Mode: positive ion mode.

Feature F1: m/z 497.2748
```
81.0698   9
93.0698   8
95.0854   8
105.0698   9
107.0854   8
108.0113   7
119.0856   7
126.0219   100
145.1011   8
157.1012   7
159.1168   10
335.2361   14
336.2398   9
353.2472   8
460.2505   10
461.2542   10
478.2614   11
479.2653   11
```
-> Tentative composition C26H42NO6S+. The selected precursor is its M+1 isotope peak. Observed at 317 s.

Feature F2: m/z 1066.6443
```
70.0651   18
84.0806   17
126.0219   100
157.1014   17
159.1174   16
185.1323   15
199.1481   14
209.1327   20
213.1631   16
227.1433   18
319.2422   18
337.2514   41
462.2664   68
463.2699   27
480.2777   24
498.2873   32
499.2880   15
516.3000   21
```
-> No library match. Formula: undetermined. By mass alone: 157.1014 C12H13+, 84.0806 C5H10N+, 70.0651 C4H8N+. Observed at 323 s.

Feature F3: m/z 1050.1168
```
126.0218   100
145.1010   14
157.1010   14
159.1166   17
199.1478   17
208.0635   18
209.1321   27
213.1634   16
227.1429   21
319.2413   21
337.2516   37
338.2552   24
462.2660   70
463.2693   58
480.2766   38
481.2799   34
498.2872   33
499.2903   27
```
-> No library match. Formula: undetermined. By mass alone: 159.1166 C12H15+, 157.1010 C12H13+, 145.1010 C11H13+. Observed at 324 s.

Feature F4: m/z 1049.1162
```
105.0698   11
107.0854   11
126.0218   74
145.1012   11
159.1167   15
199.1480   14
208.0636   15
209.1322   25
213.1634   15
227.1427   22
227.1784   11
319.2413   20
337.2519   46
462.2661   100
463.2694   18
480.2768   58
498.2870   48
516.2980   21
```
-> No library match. Formula: undetermined. By mass alone: 159.1167 C12H15+, 145.1012 C11H13+, 105.0698 C8H9+. Observed at 332 s.

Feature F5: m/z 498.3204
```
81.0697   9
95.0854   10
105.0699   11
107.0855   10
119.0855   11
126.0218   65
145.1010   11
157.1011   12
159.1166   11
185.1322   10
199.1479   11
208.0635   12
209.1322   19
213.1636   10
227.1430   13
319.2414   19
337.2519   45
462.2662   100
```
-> The ion is C23H49NO8P+. Another ion of the same compound would help confirm this. Observed at 334 s.

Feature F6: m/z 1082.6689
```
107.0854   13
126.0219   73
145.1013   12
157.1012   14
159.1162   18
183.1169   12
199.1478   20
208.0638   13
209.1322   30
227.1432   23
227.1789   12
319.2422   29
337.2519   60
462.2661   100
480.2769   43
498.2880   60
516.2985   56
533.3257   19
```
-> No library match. Formula: undetermined. By mass alone: 159.1162 C12H15+, 157.1012 C12H13+, 107.0854 C8H11+. Observed at 341 s.

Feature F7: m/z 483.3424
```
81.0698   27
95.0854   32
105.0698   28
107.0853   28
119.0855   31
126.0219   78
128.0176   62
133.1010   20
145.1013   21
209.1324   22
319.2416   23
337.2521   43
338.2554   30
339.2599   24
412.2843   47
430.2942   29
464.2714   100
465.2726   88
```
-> Tentative composition C26H47N2O6+. Class: Steroids and steroid derivatives. Observed at 341 s.

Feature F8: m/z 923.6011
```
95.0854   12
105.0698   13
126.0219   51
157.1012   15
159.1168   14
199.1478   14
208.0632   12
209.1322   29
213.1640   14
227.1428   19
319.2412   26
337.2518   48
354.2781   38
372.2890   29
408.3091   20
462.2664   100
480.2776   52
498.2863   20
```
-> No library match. Formula: undetermined. By mass alone: 159.1168 C12H15+, 157.1012 C12H13+, 105.0698 C8H9+. Observed at 343 s.

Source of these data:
Source: Mus musculus
Instrument: Q Exactive
Extract: 70% methanol
Material: gallbladder
Study: BAAT knockout mouse metabolome
